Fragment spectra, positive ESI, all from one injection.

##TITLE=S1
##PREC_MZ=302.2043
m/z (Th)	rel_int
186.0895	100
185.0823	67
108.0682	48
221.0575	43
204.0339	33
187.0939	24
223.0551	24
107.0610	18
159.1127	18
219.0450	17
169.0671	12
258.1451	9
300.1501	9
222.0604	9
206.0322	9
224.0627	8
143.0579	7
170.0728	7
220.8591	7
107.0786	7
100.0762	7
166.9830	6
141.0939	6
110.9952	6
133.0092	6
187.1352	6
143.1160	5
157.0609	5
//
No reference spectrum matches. No formula scored well. tR 1.0 min.

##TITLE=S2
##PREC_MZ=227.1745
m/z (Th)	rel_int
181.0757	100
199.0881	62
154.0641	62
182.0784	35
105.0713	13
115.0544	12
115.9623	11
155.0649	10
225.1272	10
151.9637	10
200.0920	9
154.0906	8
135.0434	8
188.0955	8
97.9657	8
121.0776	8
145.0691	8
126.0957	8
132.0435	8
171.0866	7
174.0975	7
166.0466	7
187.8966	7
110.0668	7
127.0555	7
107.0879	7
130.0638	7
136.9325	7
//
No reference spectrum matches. No formula scored well. tR 3.5 min.

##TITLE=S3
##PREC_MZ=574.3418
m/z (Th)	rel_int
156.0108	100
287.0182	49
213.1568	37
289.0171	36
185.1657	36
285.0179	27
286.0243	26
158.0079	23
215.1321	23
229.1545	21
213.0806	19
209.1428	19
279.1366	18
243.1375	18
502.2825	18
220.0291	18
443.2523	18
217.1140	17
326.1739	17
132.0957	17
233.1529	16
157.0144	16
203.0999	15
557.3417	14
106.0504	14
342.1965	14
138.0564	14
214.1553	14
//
Tentative composition C29H52NO8S+. tR 3.7 min.

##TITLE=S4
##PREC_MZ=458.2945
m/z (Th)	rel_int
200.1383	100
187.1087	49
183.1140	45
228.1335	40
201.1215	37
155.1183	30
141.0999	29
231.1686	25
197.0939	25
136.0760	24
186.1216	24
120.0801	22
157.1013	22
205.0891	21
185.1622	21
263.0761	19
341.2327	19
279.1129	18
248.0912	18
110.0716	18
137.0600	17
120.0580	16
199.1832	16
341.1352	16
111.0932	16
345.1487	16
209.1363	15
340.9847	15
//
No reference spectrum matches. No formula scored well. By mass alone: 157.1013 C12H13+, 111.0932 C6H11N2+. tR 4.0 min.

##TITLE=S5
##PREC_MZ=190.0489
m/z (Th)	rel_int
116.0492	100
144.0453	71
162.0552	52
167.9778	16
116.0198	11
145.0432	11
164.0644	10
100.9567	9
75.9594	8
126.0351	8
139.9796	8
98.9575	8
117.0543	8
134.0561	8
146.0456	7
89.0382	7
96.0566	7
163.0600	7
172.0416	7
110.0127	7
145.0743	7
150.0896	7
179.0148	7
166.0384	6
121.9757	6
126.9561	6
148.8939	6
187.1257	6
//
Tentative composition C10H8NO3+. This spectrum alone may not be enough to confirm it. tR 4.1 min.
Peak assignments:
  89.0382 = C7H5+
  116.0492 = C8H6N+ (C2H2O3 lost)
  144.0453 = C9H6NO+ (CH2O2 lost)
  162.0552 = C9H8NO2+ (CO lost)
Chance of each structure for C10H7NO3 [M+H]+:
  0.40 Kynurenic acid, O=C(O)c1cc(=O)c2ccccc2[nH]1
  0.60 not listed

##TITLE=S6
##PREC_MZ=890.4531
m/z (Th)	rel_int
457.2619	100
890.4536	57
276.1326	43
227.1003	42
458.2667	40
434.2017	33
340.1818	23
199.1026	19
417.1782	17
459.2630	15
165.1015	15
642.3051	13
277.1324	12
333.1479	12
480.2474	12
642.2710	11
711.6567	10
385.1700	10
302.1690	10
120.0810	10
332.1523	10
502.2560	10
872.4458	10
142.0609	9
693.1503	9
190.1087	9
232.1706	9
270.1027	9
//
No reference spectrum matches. No formula scored well. By mass alone: 142.0609 C5H8N3O2+, 120.0810 C8H10N+. tR 4.3 min.

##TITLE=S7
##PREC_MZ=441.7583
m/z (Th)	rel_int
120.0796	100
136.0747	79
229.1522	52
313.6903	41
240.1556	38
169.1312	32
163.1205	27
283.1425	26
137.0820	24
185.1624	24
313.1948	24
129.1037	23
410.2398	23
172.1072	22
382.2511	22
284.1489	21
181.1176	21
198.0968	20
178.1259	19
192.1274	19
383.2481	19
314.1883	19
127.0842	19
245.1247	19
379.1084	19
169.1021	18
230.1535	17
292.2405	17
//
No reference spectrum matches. No formula scored well. By mass alone: 169.1021 C13H13+, 129.1037 C6H13N2O+. tR 4.4 min.

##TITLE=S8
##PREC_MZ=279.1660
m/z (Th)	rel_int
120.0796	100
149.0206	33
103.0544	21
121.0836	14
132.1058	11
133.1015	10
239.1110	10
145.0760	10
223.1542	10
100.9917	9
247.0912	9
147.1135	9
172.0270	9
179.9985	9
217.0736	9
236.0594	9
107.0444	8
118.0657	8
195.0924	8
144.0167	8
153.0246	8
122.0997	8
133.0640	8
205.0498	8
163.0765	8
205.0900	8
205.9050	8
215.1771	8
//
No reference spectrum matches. No formula scored well. By mass alone: 118.0657 C8H8N+. tR 4.5 min.

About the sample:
Organism: Homo sapiens
Acquired on: maXis
Study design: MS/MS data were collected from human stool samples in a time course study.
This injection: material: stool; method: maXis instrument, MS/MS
Study: Human Stool Study from Human Stool
